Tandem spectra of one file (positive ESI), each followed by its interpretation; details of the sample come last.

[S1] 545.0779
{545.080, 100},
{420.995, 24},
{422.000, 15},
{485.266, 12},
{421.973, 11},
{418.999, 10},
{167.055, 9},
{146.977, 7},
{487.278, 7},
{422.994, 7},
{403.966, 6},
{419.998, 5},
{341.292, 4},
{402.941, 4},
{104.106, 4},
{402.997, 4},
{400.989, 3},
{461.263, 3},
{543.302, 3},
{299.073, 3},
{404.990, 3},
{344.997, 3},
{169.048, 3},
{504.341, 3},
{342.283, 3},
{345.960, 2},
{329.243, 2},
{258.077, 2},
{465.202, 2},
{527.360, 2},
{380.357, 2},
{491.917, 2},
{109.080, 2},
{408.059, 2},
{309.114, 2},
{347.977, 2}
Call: Fragments with one fitting formula: 104.106 C5H14NO+. Possible markers: 104.106 (choline). It comes off at 7.4 min.

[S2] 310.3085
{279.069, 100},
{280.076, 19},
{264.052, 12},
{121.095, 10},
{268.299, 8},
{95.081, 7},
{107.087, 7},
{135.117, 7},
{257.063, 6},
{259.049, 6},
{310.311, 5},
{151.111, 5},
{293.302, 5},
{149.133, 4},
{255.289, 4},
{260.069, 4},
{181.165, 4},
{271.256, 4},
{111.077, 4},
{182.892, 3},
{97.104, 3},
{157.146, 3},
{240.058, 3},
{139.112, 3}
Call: Best ion formula, uncertain: C20H40NO+. A better scan would help confirm this. Much of the strong signal is not assigned to this ion. It comes off at 7.8 min.

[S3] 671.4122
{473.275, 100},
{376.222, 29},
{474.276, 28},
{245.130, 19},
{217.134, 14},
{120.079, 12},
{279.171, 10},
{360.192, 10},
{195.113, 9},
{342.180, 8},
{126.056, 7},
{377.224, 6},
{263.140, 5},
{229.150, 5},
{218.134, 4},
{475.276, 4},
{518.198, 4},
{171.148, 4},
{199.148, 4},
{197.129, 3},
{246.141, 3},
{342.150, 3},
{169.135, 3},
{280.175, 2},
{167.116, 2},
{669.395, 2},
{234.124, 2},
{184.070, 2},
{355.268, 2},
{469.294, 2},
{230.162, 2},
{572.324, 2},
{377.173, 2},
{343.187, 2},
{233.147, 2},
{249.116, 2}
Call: Tentatively CC(C)CC(NC(=O)C(Cc1ccccc1)NC(=O)C1CCCN1C(=O)C1CCCN1C(=O)C(NC(=O)C(N)C(C)C)C(C)C)C(=O)O or a related isomer (C35H54N6O7, [M+H]+). Likely class: Polypeptides. Estimated probability 0.57. It comes off at 4.0 min.
Candidates for C35H54N6O7 [M+H]+, with the chance of each: 0.57 CC(C)CC(NC(=O)C(Cc1ccccc1)NC(=O)C1CCCN1C(=O)C1CCCN1C(=O)C(NC(=O)C(N)C(C)C)C(C)C)C(=O)O; 0.05 CCC(C)C(NC(=O)C(Cc1ccccc1)NC(=O)C1CCCN1C(=O)C1CCCN1C(=O)C(NC(=O)C(N)C(C)C)C(C)C)C(=O)O (in silico); 0.38 other
Peaks: 475.276 C26H39N2O6+; 473.275 C25H37N4O5+; 376.222 C20H30N3O4+; 342.180 C19H24N3O3+; 217.134 C13H17N2O+; 195.113 C10H15N2O2+; 120.079 C8H10N+

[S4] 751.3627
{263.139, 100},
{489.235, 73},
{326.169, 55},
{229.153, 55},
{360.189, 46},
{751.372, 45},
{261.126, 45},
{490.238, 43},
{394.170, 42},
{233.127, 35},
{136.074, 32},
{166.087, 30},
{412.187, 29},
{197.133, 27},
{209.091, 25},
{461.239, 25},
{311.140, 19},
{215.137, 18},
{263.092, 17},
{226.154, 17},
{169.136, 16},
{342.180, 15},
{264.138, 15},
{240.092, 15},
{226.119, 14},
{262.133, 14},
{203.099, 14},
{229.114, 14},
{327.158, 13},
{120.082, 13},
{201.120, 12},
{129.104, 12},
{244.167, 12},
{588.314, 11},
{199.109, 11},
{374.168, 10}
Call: Ion C38H51N6O10+, likely [M+H]+ of C38H50N6O10; structure open. Estimated probability 0.86. It comes off at 3.5 min.
Candidates for C38H50N6O10 [M+H]+, with the chance of each: 0.54 CC(C)C(NC(=O)C1CCCN1C(=O)C(N)Cc1ccc(O)cc1)C(=O)NC(CCC(=O)O)C(=O)N1CCCC1C(=O)NC(Cc1ccccc1)C(=O)O; 0.11 CC(C)C(NC(=O)C(N)Cc1ccc(O)cc1)C(=O)N1CCCC1C(=O)NC(CCC(=O)O)C(=O)N1CCCC1C(=O)NC(Cc1ccccc1)C(=O)O; 0.35 other
Peaks: 751.372 precursor; 342.180 C19H24N3O3+; 326.169 C15H24N3O5+; 264.138 C18H18NO+; 263.139 C14H19N2O3+; 262.133 C17H16N3+; 261.126 C19H17O+; 240.092 C5H14N5O6+; 233.127 C13H17N2O2+; 229.114 C5H17N4O6+; 226.154 C11H20N3O2+; 215.137 C10H19N2O3+; 209.091 C10H13N2O3+; 199.109 C9H15N2O3+; 197.133 C15H17+; 136.074 C8H10NO+

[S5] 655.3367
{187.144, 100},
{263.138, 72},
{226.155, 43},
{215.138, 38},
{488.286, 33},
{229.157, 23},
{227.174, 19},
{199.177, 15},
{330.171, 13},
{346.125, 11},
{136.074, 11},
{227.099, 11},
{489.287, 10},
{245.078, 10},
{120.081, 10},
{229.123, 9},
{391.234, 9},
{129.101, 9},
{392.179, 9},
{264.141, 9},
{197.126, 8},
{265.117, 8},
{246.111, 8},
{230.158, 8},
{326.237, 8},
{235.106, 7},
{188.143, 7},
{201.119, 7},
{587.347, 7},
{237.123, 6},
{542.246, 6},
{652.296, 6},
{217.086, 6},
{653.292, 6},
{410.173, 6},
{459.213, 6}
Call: Fragments with one fitting formula: 120.081 C8H10N+. Formula candidates: C27H51N4O14+ (score 0.08, explains 96%). It comes off at 3.7 min.

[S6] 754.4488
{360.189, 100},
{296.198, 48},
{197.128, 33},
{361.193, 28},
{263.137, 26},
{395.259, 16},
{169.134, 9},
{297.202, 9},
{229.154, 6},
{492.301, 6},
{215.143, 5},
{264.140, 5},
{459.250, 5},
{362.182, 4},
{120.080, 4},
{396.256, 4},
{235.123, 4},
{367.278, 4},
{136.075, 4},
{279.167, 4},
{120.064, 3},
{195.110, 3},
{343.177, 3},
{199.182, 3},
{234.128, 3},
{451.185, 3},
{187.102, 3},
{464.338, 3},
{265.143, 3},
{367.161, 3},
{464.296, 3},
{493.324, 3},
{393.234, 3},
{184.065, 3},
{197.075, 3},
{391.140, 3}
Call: Ion C39H60N7O8+, likely [M+H]+ of C39H59N7O8; structure open. Likely class: Polypeptides. Estimated probability 0.86. It comes off at 3.9 min.
Candidates for C39H59N7O8 [M+H]+, with the chance of each: 0.12 CC(C)C(N)C(=O)N1CCCC1C(=O)NC(C(=O)NC(C(=O)N1CCCC1C(=O)N1CCCC1C(=O)NC(Cc1ccccc1)C(=O)O)C(C)C)C(C)C (in silico); 0.88 other
Peaks: 229.154 C11H21N2O3+; 215.143 C15H19O+; 197.128 C10H17N2O2+; 169.134 C9H17N2O+; 120.080 C8H10N+

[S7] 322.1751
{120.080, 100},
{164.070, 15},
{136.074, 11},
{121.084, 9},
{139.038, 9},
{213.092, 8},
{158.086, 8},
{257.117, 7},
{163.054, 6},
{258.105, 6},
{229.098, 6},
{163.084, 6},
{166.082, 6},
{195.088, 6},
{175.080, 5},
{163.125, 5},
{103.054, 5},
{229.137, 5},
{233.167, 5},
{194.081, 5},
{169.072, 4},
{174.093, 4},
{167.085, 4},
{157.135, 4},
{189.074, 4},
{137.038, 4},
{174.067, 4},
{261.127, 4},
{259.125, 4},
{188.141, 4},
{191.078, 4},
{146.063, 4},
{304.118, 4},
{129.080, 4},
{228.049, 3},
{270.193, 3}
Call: Best ion formula, uncertain: C16H24N3O4+. Estimated probability 0.52. It comes off at 3.7 min.
Peaks: 229.098 C13H13N2O2+; 194.081 C10H12NO3+; 167.085 C13H11+; 166.082 C4H12N3O4+; 164.070 C9H10NO2+; 163.054 C13H7+; 139.038 C7H7O3+; 136.074 C8H10NO+; 120.080 C8H10N+; 103.054 C8H7+

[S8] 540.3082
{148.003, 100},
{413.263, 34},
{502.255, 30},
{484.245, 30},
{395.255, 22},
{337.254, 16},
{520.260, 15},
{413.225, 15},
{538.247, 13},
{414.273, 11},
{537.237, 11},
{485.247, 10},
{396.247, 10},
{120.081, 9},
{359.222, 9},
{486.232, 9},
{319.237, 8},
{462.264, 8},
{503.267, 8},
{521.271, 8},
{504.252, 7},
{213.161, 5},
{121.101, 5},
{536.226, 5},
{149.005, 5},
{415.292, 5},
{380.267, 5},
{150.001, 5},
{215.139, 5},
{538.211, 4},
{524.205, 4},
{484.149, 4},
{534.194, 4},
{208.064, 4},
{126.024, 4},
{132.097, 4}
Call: Precursor loses C4H8 to 484.245. Fragments with one fitting formula: 121.101 C9H13+, 120.081 C8H10N+. It comes off at 4.4 min.

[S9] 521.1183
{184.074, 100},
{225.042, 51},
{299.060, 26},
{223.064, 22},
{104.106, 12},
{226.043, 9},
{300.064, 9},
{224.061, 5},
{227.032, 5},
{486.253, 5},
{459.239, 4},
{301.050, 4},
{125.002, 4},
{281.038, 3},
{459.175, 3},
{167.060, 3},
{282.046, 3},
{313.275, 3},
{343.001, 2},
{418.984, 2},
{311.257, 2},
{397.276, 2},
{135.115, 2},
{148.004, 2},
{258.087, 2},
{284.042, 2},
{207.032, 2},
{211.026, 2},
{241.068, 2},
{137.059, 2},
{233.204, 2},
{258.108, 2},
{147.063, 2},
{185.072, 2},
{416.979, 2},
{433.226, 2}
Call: Likely siloxane background ion. Estimated probability 0.95. It comes off at 7.4 min.

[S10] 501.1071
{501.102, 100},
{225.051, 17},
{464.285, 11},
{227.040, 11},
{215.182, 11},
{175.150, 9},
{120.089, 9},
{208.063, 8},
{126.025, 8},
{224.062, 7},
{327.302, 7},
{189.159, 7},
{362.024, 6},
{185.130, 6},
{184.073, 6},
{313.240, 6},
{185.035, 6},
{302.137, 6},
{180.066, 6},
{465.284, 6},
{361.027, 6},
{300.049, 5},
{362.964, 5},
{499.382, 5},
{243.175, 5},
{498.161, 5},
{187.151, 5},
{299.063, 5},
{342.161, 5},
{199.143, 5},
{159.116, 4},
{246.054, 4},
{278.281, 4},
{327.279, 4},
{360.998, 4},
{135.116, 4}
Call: Fragments with one fitting formula: 159.116 C12H15+. It comes off at 6.8 min.

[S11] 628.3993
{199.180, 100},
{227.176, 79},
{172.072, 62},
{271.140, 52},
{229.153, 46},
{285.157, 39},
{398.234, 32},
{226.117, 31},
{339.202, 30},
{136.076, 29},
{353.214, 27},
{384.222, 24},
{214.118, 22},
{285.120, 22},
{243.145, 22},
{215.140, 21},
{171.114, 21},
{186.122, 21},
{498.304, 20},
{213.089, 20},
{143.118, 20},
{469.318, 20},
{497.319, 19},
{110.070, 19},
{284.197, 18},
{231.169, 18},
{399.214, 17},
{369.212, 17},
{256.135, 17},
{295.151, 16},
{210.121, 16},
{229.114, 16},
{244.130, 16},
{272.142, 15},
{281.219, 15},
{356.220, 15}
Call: Ion C29H54N7O8+, likely [M+H]+ of C29H53N7O8; structure open. A better scan would help confirm this. Estimated probability 0.92. It comes off at 3.7 min.
Peaks: 399.214 C19H31N2O7+; 398.234 C13H32N7O7+; 384.222 C17H30N5O5+; 369.212 C17H29N4O5+; 356.220 C17H30N3O5+; 284.197 C14H26N3O3+; 243.145 C10H19N4O3+; 231.169 C11H23N2O3+; 229.153 C11H21N2O3+; 229.114 C5H17N4O6+; 227.176 C12H23N2O2+; 226.117 C10H16N3O3+; 215.140 C10H19N2O3+; 214.118 C9H16N3O3+; 199.180 C11H23N2O+; 143.118 C7H15N2O+; 136.076 C8H10NO+; 110.070 C5H8N3+

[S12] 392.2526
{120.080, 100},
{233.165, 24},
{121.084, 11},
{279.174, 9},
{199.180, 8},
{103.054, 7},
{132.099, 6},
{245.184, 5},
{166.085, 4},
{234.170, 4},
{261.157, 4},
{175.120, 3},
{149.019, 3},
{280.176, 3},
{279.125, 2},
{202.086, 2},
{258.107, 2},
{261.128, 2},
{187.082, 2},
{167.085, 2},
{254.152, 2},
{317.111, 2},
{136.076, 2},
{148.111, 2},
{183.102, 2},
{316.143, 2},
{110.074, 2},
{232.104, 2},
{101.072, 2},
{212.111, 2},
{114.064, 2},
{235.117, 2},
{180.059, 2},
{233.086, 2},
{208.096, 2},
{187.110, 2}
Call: Tentatively Phe-Leu-Ile, CCC(C)C(NC(=O)C(CC(C)C)NC(=O)C(N)Cc1ccccc1)C(=O)O or a related isomer (C21H33N3O4, [M+H]+). Likely class: Polypeptides. Estimated probability 0.52. It comes off at 3.8 min.
Peaks: 279.174 C20H23O+; 245.184 C12H25N2O3+; 233.165 C14H21N2O+; 199.180 C11H23N2O+; 166.085 C9H12NO2+; 120.080 C8H10N+; 103.054 C8H7+

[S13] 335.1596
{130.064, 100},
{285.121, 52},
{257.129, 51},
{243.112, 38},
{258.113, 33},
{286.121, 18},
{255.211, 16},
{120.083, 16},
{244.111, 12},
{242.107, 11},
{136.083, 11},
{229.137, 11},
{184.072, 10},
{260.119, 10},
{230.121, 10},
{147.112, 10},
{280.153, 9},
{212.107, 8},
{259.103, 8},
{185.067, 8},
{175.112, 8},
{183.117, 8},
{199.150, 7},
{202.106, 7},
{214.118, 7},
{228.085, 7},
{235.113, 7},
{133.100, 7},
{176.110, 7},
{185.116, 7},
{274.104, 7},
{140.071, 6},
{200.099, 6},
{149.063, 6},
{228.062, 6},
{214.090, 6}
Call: Best ion formula, uncertain: C17H23N2O5+. A better scan would help confirm this. Estimated probability 0.88. It comes off at 3.9 min.
Peaks: 285.121 C16H17N2O3+; 280.153 C15H22NO4+; 258.113 C15H16NO3+; 257.129 C15H17N2O2+; 243.112 C14H15N2O2+; 228.085 C10H14NO5+; 212.107 C14H14NO+; 202.106 C9H16NO4+; 185.116 C10H17O3+; 183.117 C14H15+; 175.112 C12H15O+; 147.112 C6H15N2O2+; 140.071 C7H10NO2+; 133.100 C10H13+; 130.064 C9H8N+

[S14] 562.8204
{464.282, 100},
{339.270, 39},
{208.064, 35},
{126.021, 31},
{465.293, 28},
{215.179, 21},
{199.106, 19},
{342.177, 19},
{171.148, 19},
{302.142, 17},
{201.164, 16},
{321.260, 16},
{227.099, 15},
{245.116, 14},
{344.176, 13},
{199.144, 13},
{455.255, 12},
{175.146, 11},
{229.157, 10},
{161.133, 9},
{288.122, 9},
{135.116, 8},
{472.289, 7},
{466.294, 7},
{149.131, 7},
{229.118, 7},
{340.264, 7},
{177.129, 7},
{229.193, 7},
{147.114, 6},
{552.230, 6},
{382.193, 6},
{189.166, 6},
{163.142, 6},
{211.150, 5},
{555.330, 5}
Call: Fragments with one fitting formula: 163.142 C7H19N2O2+. It comes off at 4.0 min.

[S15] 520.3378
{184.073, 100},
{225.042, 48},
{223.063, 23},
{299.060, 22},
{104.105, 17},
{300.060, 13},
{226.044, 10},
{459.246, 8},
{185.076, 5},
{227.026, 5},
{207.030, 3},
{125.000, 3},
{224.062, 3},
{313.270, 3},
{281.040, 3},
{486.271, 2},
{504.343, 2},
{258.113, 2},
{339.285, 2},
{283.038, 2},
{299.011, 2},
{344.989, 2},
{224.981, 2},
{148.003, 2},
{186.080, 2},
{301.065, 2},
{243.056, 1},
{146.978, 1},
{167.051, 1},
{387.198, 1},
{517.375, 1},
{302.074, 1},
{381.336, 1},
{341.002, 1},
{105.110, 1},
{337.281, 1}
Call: A weak lead: LPC 18:2, C26H50NO7P, [M+H]+. It comes off at 6.7 min.

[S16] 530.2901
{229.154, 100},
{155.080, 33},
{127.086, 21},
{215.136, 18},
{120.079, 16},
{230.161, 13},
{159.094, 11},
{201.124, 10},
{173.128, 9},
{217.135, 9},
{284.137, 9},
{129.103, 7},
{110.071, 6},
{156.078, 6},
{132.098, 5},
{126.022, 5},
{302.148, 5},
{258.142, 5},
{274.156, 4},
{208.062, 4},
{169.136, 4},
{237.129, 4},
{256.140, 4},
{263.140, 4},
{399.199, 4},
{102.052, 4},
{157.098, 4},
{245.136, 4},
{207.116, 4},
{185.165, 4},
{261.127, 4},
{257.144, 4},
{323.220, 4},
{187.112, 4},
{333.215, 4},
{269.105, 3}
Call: Best ion formula, uncertain: C22H40N7O8+. This spectrum alone may not be enough to confirm it. Estimated probability 0.69. It comes off at 3.7 min.
Peaks: 230.161 C9H20N5O2+; 229.154 C11H21N2O3+; 208.062 C11H6N5+; 201.124 C9H17N2O3+; 173.128 C8H17N2O2+; 155.080 C7H11N2O2+; 127.086 C6H11N2O+; 120.079 C8H10N+; 110.071 C5H8N3+

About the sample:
Source given for the study: animalia
Mass spectrometer: maXis
Preparation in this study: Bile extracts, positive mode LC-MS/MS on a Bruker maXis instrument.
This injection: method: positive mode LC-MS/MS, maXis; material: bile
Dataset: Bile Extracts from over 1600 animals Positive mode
